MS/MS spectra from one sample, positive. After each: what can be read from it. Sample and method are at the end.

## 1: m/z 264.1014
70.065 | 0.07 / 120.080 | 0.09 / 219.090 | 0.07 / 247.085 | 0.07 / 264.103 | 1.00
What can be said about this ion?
Best ion formula, uncertain: C17H14NO2+. A better scan would help confirm this. RT = 4.3 min

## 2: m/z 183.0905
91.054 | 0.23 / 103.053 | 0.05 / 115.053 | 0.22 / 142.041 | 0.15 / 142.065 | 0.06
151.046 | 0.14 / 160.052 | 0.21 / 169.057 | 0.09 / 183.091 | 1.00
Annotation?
[M+H]+ of C12H10N2; a weak lead is Harman, Cc1nccc2c1[nH]c1ccccc12 or something close to it. RT = 4.6 min

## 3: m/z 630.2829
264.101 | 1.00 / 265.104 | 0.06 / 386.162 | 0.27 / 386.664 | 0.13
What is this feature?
Tentative formulas, best first: C31H45NNaO11+ 0.10. RT = 4.6 min

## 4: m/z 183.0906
115.054 | 0.17 "C9H7+ (C3H4N2 lost)" / 116.057 | 0.03 / 138.127 | 0.03 / 142.065 | 0.05 "C10H8N+ (C2H3N lost)" / 151.046 | 0.03
160.051 | 0.05 / 168.067 | 0.05 "C11H8N2+•" / 183.091 | 1.00 "C12H11N2+ (precursor)"
Annotation?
Likely Harman, Cc1nccc2c1[nH]c1ccccc12 (C12H10N2, [M+H]+). RT = 3.9 min.
Possible structures for C12H10N2 [M+H]+ (probability): Harman, Cc1nccc2c1[nH]c1ccccc12 (89%); something else (11%)

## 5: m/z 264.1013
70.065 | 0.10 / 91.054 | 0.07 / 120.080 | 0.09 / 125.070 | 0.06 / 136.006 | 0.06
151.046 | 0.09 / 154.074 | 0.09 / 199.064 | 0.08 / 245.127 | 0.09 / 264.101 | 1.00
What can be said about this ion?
Best ion formula, uncertain: C17H14NO2+. A better scan would help confirm this. RT = 4.3 min

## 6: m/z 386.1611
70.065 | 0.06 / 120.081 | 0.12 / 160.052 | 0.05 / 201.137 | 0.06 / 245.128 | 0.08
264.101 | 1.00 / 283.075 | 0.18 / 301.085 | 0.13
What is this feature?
Tentative formulas, best first: C21H25ClN3O2+ 0.78. If right, neutral C21H24ClN3O2, [M+H]+. Assuming C21H25ClN3O2+: peaks explained: 264.101 C17H14NO2+, 201.137 C13H17N2+, 160.052 C7H11ClNO+, 120.081 C8H10N+, 70.065 C4H8N+. RT = 4.1 min

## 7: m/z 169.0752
115.054 | 0.16 "C9H7+ (C2H2N2 lost)" / 142.063 | 0.04 / 169.075 | 1.00 "C11H9N2+ (precursor)"
What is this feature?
[M+H]+ of C11H8N2; best candidate, uncertain: Norharman, c1ccc2c(c1)[nH]c1cnccc12. RT = 3.9 min.
Possible structures for C11H8N2 [M+H]+ (probability): Norharman, c1ccc2c(c1)[nH]c1cnccc12 (54%); 5-Carboline, c1ccc2c(c1)[nH]c1ccncc12 (4%); something else (42%)

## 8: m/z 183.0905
91.054 | 0.04 "C7H7+ (C5H4N2 lost)" / 103.054 | 0.01 "C8H7+ (C4H4N2 lost)" / 115.054 | 0.20 "C9H7+ (C3H4N2 lost)" / 116.056 | 0.03 / 129.070 | 0.01 "C10H9+ (C2H2N2 lost)"
142.040 | 0.02 / 142.065 | 0.05 "C10H8N+ (C2H3N lost)" / 151.046 | 0.02 / 160.051 | 0.03 / 168.068 | 0.05 "C11H8N2+•"
169.056 | 0.02 / 183.091 | 1.00 "C12H11N2+ (precursor)"
Which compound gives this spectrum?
Likely Harman, Cc1nccc2c1[nH]c1ccccc12 (C12H10N2, [M+H]+). RT = 4.1 min.
Possible structures for C12H10N2 [M+H]+ (probability): Harman, Cc1nccc2c1[nH]c1ccccc12 (88%); something else (12%)

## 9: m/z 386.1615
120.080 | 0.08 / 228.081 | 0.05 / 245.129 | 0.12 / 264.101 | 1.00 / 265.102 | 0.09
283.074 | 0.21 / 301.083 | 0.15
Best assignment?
Fragments with one fitting formula: 120.080 C8H10N+. RT = 4.5 min

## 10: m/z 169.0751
115.054 | 0.12 "C9H7+ (C2H2N2 lost)" / 142.065 | 0.03 "C10H8N+ (HCN lost)" / 169.076 | 1.00 "C11H9N2+ (precursor)"
What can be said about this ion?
[M+H]+ of C11H8N2; best candidate, uncertain: Norharman, c1ccc2c(c1)[nH]c1cnccc12. RT = 3.7 min.
Possible structures for C11H8N2 [M+H]+ (probability): Norharman, c1ccc2c(c1)[nH]c1cnccc12 (54%); 5-Carboline, c1ccc2c(c1)[nH]c1ccncc12 (4%); something else (42%)

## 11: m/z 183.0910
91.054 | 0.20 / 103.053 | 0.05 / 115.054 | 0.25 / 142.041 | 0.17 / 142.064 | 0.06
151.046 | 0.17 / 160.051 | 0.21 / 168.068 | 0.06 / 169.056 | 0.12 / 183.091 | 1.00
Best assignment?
[M+H]+ of C12H10N2: Harman, Cc1nccc2c1[nH]c1ccccc12. RT = 4.6 min

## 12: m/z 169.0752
115.054 | 0.16 "C9H7+ (C2H2N2 lost)" / 142.064 | 0.03 "C10H8N+ (HCN lost)" / 169.075 | 1.00 "C11H9N2+ (precursor)"
What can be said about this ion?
[M+H]+ of C11H8N2; best candidate, uncertain: Norharman, c1ccc2c(c1)[nH]c1cnccc12. RT = 3.9 min.
Possible structures for C11H8N2 [M+H]+ (probability): Norharman, c1ccc2c(c1)[nH]c1cnccc12 (54%); 5-Carboline, c1ccc2c(c1)[nH]c1ccncc12 (4%); something else (42%)

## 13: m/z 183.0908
91.054 | 0.05 "C7H7+ (C5H4N2 lost)" / 115.054 | 0.19 "C9H7+ (C3H4N2 lost)" / 138.127 | 0.02 / 142.064 | 0.04 "C10H8N+ (C2H3N lost)" / 151.046 | 0.03
160.051 | 0.05 / 168.067 | 0.03 "C11H8N2+•" / 183.090 | 1.00 "C12H11N2+ (precursor)"
Annotation?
Likely Harman, Cc1nccc2c1[nH]c1ccccc12 (C12H10N2, [M+H]+). RT = 3.9 min.
Possible structures for C12H10N2 [M+H]+ (probability): Harman, Cc1nccc2c1[nH]c1ccccc12 (84%); something else (16%)

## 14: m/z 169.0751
115.054 | 0.15 "C9H7+ (C2H2N2 lost)" / 142.064 | 0.04 "C10H8N+ (HCN lost)" / 169.075 | 1.00 "C11H9N2+ (precursor)"
Best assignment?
[M+H]+ of C11H8N2; best candidate, uncertain: Norharman, c1ccc2c(c1)[nH]c1cnccc12. Likely class: Indoles and derivatives. RT = 3.9 min.
Possible structures for C11H8N2 [M+H]+ (probability): Norharman, c1ccc2c(c1)[nH]c1cnccc12 (54%); 5-Carboline, c1ccc2c(c1)[nH]c1ccncc12 (4%); something else (42%)

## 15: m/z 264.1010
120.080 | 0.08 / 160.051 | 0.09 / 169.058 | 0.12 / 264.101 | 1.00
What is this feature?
Composition C17H14NO2+; not identified further. A better scan would help confirm this. RT = 4.0 min

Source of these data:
Organism or sample type: Burkholderia
Instrument: impact
This injection: time: 48 h; strain: Burkholderia cenocepacia C5424; extract: ethyl acetate; medium: LB
Title: Burkholderia trimethoprim LB
Tags: Burkholderia, Trimethoprim
